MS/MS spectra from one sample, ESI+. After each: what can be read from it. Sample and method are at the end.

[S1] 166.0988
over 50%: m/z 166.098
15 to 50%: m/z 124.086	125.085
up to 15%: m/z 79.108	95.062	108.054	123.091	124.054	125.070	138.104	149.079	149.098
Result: Ion formula probably C8H12N3O+. A better scan would help confirm this. (p = 0.51). RT = 13.9 min.
Peaks: 108.054 C5H6N3+ | 123.091 C7H11N2+ | 124.086 C6H10N3+ | 125.070 C6H9N2O+ | 138.104 C7H12N3+ | 166.098 precursor

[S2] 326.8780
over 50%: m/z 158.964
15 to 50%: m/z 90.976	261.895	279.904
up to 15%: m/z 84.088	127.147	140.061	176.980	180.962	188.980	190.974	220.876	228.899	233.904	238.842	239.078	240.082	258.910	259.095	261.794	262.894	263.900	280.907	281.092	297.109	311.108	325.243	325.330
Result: Likely inorganic or metal-containing ion. A better scan would help confirm this. (p = 0.78). RT = 13.9 min

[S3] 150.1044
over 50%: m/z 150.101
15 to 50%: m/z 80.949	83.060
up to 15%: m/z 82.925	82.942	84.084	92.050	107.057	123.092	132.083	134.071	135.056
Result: Small ions: 123.092 C7H11N2+, 92.050 C6H6N+. RT = 13.9 min

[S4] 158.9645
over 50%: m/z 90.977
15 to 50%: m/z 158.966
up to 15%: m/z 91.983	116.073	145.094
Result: Likely salt cluster ion: C2H2O4Na3+. A better scan would help confirm this. (p = 0.95). RT = 13.9 min

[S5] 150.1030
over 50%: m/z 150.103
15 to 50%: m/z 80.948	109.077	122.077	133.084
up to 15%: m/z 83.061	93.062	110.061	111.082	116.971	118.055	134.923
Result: Ion formula probably C8H12N3+. A better scan would help confirm this. RT = 14.0 min

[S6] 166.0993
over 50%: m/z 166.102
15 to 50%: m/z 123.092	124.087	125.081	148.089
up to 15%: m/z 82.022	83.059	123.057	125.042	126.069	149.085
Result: Mass differences fit H2O to 148.089, HNCO to 123.092. Small ions: 123.092 C7H11N2+. RT = 14.0 min

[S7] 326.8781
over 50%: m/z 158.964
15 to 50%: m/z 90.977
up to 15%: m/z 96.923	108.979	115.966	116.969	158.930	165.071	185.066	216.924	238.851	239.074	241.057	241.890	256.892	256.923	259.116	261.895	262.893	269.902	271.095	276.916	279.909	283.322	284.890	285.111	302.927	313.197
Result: Likely salt cluster ion: C2H4O4Cl2F3Na3K+. A better scan would help confirm this. (p = 0.95). RT = 14.0 min

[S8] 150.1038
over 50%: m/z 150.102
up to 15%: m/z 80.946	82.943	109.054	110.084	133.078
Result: Ion formula probably C8H12N3+. A better scan would help confirm this. RT = 14.1 min

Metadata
Organism or sample type: Citrus sinensis
Instrument: maXis 4G
Preparation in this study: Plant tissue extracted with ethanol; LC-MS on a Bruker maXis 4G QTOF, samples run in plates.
Strain: Hamlin
Genotype: rootstock: Swingle
Hlb disease rating: 1
Material: Leaf
Dataset: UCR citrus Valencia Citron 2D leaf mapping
